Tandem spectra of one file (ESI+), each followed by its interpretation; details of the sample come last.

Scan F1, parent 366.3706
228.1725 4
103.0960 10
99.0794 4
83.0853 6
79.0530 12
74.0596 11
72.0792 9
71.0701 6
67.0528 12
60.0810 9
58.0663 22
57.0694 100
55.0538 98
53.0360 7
Ranked ion formulas (unconfirmed): C24H48NO+, score 0.83. The first would be C24H47NO as [M+H]+. Assuming C24H48NO+: fragment formulas: 83.0853 C6H11+, 79.0530 C6H7+, 74.0596 C3H8NO+, 72.0792 C4H10N+, 67.0528 C5H7+, 60.0810 C3H10N+, 58.0663 C3H8N+, 57.0694 C4H9+, 55.0538 C4H7+. Retention 203 s.

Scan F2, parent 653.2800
197.0016 6 C3H5N2O8+
175.0134 10
148.1171 13
147.1165 34 C11H15+
141.0667 11 C6H9N2O2+
117.0707 8 C9H9+
105.0692 13 C8H9+
100.0287 11
99.0259 92
91.0524 9 C7H7+
83.0482 18 C5H7O+
65.0381 14 C5H5+
57.0696 100 C4H9+
55.0542 15 C4H7+
Ion formula probably C26H45N4O15+. This spectrum alone may not be enough to confirm it. Retention 181 s.
Candidates for C26H44N4O15 [M+H]+, with the chance of each: 0.10 CC(=O)NC1C(OC(C)C(N)C(=O)NC(C)C(=O)N2CCCC2C(=O)O)OC(CO)C(O)C1OC1OC(CO)C(O)C(O)C1O (in silico); 0.90 none of these

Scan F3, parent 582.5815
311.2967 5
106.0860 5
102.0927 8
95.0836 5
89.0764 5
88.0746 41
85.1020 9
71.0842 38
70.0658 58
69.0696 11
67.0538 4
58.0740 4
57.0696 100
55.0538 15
Ranked ion formulas (unconfirmed): C37H76NO3+, score 0.73. The first would be C37H75NO3 as [M+H]+. Assuming C37H76NO3+: assigned ions: 106.0860 C4H12NO2+, 95.0836 C7H11+, 88.0746 C4H10NO+, 85.1020 C6H13+, 71.0842 C5H11+, 70.0658 C4H8N+, 69.0696 C5H9+, 57.0696 C4H9+, 55.0538 C4H7+. Retention 209 s.

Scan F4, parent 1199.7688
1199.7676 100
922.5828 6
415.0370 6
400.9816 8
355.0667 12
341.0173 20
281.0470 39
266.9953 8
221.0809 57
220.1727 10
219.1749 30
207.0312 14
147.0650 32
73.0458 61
Reads as siloxane background ion. Retention 206 s.

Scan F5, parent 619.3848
357.1947 37 C24H25N2O+
345.1943 22 C23H25N2O+
344.1800 18
341.1590 14
302.1399 19
301.1320 24 C20H17N2O+
195.0890 100
191.1026 18
180.0844 19
175.0769 14
169.0872 32
168.0786 59 C12H10N+
167.0703 25 C9H11O3+
57.0694 50 C4H9+
Ion C41H51N2O3+, likely [M+H]+ of C41H50N2O3; structure open. Retention 185 s.

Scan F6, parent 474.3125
250.0600 20 C12H13NO3P+
174.0274 11
159.1124 3
157.0263 5
156.0200 25
138.0094 5
132.0895 4
119.0864 4 C9H11+
105.0700 7 C8H9+
95.0495 6
93.0324 3
91.0525 10 C7H7+
77.0375 19 C6H5+
57.0699 100 C4H9+
Ion formula probably C28H45NO3P+. Likely class: Benzene and substituted derivatives. Retention 179 s.
Candidates for C28H44NO3P [M+H]+, with the chance of each: 0.15 CC(C)(C)c1ccc(OP(N)(=O)Oc2ccc(C(C)(C)C)cc2C(C)(C)C)c(C(C)(C)C)c1 (in silico); 0.85 none of these

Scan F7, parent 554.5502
311.2839 5
283.2640 5 C18H35O2+
106.0874 6
102.0888 10
97.0963 5
88.0748 47
73.0264 9
71.0851 49 C5H11+
70.0648 45
69.0685 9 C5H9+
67.0540 5 C5H7+
58.0720 12
57.0694 100 C4H9+
55.0531 9 C4H7+
Ion formula probably C35H72NO3+. Retention 204 s.

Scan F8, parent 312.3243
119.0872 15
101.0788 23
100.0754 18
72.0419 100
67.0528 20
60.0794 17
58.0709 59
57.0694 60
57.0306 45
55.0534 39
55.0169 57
Ion C20H42NO+, likely [M+H]+ of C20H41NO; structure open. Some main peaks are unassigned, so the spectrum may be mixed. Retention 212 s.

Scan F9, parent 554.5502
215.9808 3
106.0845 10
102.0909 10
95.0830 7
88.0760 34
85.0995 8 C6H13+
83.0842 4
73.0273 6 C3H5O2+
71.0855 16 C5H11+
70.0647 23
69.0700 8 C5H9+
67.0540 5 C5H7+
57.0699 100 C4H9+
55.0537 20 C4H7+
Ion formula probably C35H72NO3+. Retention 180 s.

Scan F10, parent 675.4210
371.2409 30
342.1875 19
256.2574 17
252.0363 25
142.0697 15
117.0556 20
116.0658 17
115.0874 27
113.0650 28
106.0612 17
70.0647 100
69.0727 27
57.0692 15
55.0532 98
Small ions: 115.0874 C5H11N2O+, 70.0647 C4H8N+, 57.0692 C4H9+, 55.0532 C4H7+. Possible markers: 70.0647 (proline immonium). Retention 198 s.

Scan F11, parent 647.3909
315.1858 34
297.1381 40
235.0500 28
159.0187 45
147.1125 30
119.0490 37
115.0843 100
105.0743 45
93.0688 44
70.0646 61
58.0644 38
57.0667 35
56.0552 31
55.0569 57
Small ions: 70.0646 C4H8N+, 58.0644 C3H8N+. Possible markers: 70.0646 (proline immonium). Retention 192 s.

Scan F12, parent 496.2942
481.2756 5
273.1443 27
239.0640 23
158.0925 100 C9H13NNa+
Ion formula probably C28H44NNaO3P+. This ion alone may not settle the call. Retention 180 s.

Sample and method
Organism: Antarctic bacteria
Mass spectrometer: Agilent QTOF
Sample: medium: IMA; treatment: lipopolysaccharide (LPS)
Project: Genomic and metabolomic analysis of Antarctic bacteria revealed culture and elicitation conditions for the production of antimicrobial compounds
